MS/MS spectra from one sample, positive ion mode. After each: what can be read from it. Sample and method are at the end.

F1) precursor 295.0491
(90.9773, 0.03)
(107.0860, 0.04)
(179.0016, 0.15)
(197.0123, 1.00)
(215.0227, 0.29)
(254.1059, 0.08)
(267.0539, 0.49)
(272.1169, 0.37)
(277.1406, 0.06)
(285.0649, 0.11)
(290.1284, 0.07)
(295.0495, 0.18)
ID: Likely metal adduct ion. RT = 337 s

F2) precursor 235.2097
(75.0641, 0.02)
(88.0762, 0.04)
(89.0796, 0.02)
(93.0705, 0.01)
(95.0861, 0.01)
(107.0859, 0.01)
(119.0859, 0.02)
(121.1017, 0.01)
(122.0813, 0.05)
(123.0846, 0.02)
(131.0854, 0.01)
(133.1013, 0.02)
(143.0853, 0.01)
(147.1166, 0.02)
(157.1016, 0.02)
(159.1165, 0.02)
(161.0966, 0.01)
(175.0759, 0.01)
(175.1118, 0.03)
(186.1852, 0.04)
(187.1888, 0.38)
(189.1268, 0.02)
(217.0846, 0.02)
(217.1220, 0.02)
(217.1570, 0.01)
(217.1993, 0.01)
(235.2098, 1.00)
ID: The ion is C12H28NO3+. The selected precursor is its M+1 isotope peak. RT = 338 s

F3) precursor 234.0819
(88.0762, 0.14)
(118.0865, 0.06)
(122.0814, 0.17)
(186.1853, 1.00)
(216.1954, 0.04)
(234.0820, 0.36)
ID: Small ions: 88.0762 C4H10NO+. RT = 339 s

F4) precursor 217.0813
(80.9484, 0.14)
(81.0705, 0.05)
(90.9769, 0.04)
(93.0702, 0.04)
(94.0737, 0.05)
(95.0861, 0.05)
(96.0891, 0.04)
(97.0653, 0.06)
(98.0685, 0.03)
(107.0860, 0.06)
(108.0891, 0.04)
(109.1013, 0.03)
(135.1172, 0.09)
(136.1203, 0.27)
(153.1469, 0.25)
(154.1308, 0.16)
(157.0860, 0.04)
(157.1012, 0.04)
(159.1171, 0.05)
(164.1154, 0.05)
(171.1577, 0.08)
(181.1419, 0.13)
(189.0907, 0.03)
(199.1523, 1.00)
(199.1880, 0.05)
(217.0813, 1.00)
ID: No confident match or formula. RT = 339 s

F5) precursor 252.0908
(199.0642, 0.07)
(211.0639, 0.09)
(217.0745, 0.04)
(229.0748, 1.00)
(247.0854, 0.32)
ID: Likely metal adduct ion. RT = 340 s

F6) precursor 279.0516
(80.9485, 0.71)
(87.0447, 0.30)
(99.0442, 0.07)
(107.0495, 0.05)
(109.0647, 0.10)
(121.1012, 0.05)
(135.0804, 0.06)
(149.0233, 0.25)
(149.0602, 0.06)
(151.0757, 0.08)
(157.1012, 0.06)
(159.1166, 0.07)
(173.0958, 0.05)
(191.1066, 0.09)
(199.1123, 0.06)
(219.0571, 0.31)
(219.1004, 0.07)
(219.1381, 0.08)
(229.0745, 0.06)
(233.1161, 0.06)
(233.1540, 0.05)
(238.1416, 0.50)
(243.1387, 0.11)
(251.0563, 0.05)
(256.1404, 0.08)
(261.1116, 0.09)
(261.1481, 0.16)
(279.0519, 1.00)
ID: Small ions: 135.0804 C9H11O+, 121.1012 C9H13+, 109.0647 C7H9O+, 107.0495 C7H7O+, 99.0442 C5H7O2+, 87.0447 C4H7O2+. RT = 341 s

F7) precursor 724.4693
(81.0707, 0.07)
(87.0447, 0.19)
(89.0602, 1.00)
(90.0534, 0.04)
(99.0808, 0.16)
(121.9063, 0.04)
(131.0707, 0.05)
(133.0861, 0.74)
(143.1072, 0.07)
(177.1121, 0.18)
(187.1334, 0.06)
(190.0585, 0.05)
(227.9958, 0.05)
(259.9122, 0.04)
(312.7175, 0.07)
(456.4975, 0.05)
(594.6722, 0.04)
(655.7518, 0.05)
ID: Tentative composition C32H70NO16+. RT = 344 s.
Peak assignments: m/z 81.0707 C6H9+ | m/z 87.0447 C4H7O2+ | m/z 89.0602 C4H9O2+ | m/z 99.0808 C6H11O+ | m/z 131.0707 C6H11O3+ | m/z 133.0861 C6H13O3+ | m/z 143.1072 C8H15O2+ | m/z 177.1121 C8H17O4+ | m/z 187.1334 C10H19O3+
Chance of each structure for C32H66O16 [M+NH4]+: OCCOCCOCCOCCOCCOCCOCCOCCCCOCCOCCOCCOCCOCCOCCOCCO (in silico) 0.11 | CCOCCOCCOCCOCCOCCOCCOCCOCCOCCOCCOCCOCCOCCOCCOCCO 0.04 | other 0.85

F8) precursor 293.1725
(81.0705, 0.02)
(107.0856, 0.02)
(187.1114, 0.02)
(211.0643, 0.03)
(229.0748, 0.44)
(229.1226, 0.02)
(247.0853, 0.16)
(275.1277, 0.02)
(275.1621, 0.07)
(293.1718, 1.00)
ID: Tentative composition C15H26NaO4+. Another ion of the same compound would help confirm this. RT = 346 s

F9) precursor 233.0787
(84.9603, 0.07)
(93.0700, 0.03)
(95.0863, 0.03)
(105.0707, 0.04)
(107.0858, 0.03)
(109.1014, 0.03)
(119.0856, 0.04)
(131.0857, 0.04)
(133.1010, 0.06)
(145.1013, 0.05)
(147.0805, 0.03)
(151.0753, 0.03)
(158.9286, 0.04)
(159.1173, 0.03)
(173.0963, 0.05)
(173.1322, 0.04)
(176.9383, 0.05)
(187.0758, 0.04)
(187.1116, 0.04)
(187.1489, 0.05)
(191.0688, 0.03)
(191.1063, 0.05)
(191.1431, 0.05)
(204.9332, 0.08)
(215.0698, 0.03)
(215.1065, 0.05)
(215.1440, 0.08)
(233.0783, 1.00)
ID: Tentative composition C11H14NaO4+. This scan alone may not settle the call. RT = 356 s

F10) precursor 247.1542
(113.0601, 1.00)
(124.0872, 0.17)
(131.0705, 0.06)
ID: C12H23O5+; most likely C12H22O5 as [M+H]+. No structure assigned. RT = 361 s.
Peak assignments: m/z 113.0601 C6H9O2+ | m/z 131.0705 C6H11O3+

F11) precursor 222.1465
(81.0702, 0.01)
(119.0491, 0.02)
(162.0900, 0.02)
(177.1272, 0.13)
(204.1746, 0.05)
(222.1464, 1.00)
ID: The ion is C11H21NNaO2+. Another ion of the same compound would help confirm this. RT = 363 s

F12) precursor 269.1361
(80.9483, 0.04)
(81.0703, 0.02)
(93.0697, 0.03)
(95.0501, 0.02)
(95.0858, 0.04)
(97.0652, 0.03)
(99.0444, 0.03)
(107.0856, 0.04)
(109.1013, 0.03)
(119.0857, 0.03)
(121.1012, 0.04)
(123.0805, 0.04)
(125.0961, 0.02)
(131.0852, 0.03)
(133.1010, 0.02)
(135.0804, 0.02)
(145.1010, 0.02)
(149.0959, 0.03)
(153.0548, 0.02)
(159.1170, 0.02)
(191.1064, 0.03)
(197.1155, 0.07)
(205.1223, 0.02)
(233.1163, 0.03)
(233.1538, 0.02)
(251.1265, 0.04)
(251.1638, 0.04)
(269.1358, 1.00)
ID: C12H22NaO5+; most likely C12H22O5 as [M+Na]+. No structure assigned. This scan alone may not settle the call. RT = 368 s.
Peak assignments: m/z 81.0703 C6H9+ | m/z 93.0697 C7H9+ | m/z 95.0501 C6H7O+ | m/z 95.0858 C7H11+ | m/z 97.0652 C6H9O+ | m/z 99.0444 C5H7O2+ | m/z 107.0856 C8H11+ | m/z 109.1013 C8H13+ | m/z 119.0857 C9H11+ | m/z 121.1012 C9H13+ | m/z 123.0805 C8H11O+ | m/z 125.0961 C8H13O+ | m/z 131.0852 C10H11+ | m/z 133.1010 C10H13+ | m/z 135.0804 C9H11O+ | m/z 145.1010 C11H13+ | m/z 149.0959 C10H13O+ | m/z 191.1064 C12H15O2+ (loss of H7NaO3) | m/z 197.1155 C9H18NaO3+ (loss of C3H4O2) | m/z 251.1265 C12H20NaO4+ (loss of H2O) | m/z 269.1358 C12H22NaO5+ (precursor)

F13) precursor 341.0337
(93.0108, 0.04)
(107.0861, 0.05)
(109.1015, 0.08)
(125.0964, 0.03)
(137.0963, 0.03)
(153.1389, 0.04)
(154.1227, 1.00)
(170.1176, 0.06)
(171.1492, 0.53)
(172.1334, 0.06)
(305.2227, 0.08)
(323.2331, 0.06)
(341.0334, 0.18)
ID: Small ions: 109.1015 C8H13+. RT = 373 s

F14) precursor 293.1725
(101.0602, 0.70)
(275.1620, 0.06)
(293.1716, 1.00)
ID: Tentative composition C15H26NaO4+. RT = 375 s.
Peak assignments: m/z 101.0602 C5H9O2+ | m/z 275.1620 C15H24NaO3+ (loss of H2O) | m/z 293.1716 C15H26NaO4+ (precursor)

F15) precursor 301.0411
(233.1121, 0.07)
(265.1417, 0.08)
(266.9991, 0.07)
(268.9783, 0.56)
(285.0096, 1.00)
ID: Likely siloxane background ion. RT = 375 s

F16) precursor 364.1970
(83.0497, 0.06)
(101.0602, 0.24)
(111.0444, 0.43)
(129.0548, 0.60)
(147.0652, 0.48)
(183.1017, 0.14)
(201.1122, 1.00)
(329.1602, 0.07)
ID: [M+NH4]+ of C16H26O8; best candidate, uncertain: 6-[4-(5-carboxypentanoyloxy)butoxy]-6-oxohexanoic acid, O=C(O)CCCCC(=O)OCCCCOC(=O)CCCCC(=O)O. RT = 378 s.
Peak assignments: m/z 83.0497 C5H7O+ | m/z 101.0602 C5H9O2+ | m/z 111.0444 C6H7O2+ | m/z 129.0548 C6H9O3+ | m/z 147.0652 C6H11O4+ | m/z 183.1017 C10H15O3+ | m/z 201.1122 C10H17O4+ | m/z 329.1602 C16H25O7+ (loss of H2O + NH3)
Chance of each structure for C16H26O8 [M+NH4]+: 6-[4-(5-carboxypentanoyloxy)butoxy]-6-oxohexanoic acid, O=C(O)CCCCC(=O)OCCCCOC(=O)CCCCC(=O)O 0.63 | 6-[3-(5-carboxypentanoyloxy)butoxy]-6-oxohexanoic acid, CC(CCOC(=O)CCCCC(=O)O)OC(=O)CCCCC(=O)O 0.15 | other 0.22

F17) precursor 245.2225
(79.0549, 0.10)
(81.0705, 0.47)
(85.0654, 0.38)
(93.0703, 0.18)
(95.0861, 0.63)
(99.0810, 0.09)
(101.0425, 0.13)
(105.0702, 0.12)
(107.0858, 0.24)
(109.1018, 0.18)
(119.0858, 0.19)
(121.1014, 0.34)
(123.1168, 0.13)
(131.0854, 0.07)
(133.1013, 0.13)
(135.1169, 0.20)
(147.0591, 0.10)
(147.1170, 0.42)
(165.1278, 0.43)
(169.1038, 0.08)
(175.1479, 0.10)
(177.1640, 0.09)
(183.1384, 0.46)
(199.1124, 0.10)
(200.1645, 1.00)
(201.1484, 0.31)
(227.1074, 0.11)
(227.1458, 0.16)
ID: Tentative composition C13H29N2O2+. Another ion of the same compound would help confirm this. RT = 378 s.
Peak assignments: m/z 79.0549 C6H7+ | m/z 81.0705 C6H9+ | m/z 85.0654 C5H9O+ | m/z 93.0703 C7H9+ | m/z 95.0861 C7H11+ | m/z 99.0810 C6H11O+ | m/z 105.0702 C8H9+ | m/z 107.0858 C8H11+ | m/z 109.1018 C8H13+ | m/z 119.0858 C9H11+ | m/z 121.1014 C9H13+ | m/z 123.1168 C9H15+ | m/z 131.0854 C10H11+ | m/z 133.1013 C10H13+ | m/z 135.1169 C10H15+ | m/z 200.1645 C11H22NO2+ (loss of C2H7N)

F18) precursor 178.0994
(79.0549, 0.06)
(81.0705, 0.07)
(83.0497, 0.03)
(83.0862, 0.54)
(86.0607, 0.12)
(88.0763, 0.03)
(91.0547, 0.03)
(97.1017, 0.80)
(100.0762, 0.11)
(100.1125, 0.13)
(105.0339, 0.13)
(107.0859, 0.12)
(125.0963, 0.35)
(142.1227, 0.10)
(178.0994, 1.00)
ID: [M+H]+ of C8H16ClNO; best candidate, uncertain: 8-chlorooctanamide, NC(=O)CCCCCCCCl. Likely class: Fatty Acyls. RT = 386 s.
Peak assignments: m/z 79.0549 C6H7+ (loss of C2H10ClNO) | m/z 81.0705 C6H9+ (loss of C2H8ClNO) | m/z 83.0862 C6H11+ (loss of C2H6ClNO) | m/z 86.0607 C4H8NO+ (loss of C4H9Cl) | m/z 97.1017 C7H13+ (loss of CH4ClNO) | m/z 100.0762 C5H10NO+ (loss of C3H7Cl) | m/z 100.1125 C6H14N+ (loss of C2H3ClO) | m/z 142.1227 C8H16NO+ (loss of HCl) | m/z 178.0994 C8H17ClNO+ (precursor)
Chance of each structure for C8H16ClNO [M+H]+: 8-chlorooctanamide, NC(=O)CCCCCCCCl 0.64 | other 0.36

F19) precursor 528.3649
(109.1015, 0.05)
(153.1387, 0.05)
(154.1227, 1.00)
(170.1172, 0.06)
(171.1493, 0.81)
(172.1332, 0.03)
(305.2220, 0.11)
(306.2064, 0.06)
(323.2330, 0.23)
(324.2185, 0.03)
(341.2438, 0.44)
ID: Ranked ion formulas (unconfirmed): C27H50N3O7+ (score 0.11, explains 83%). Small ions: 154.1227 C9H16NO+, 153.1387 C9H17N2+, 109.1015 C8H13+. RT = 390 s

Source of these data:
MS platform: Q Exactive
Run type: blank
Dataset: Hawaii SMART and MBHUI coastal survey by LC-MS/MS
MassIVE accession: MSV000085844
